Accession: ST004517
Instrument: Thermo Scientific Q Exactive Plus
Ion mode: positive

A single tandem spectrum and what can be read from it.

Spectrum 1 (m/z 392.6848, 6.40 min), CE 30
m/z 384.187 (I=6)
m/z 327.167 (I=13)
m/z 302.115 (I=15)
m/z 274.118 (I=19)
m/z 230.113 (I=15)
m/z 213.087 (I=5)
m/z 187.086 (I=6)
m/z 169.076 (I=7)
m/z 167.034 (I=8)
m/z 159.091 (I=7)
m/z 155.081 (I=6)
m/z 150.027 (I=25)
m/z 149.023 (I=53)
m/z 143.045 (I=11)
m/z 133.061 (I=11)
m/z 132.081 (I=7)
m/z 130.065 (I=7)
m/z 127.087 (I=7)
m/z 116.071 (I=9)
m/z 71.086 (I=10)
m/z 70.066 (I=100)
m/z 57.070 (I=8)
Small ions: 159.091 C10H11N2+, 155.081 C7H11N2O2+, 143.045 C5H7N2O3+, 132.081 C9H10N+, 130.065 C9H8N+, 127.087 C6H11N2O+, 116.071 C5H10NO2+, 71.086 C5H11+, 70.066 C4H8N+, 57.070 C4H9+. The spectrum may be mixed.
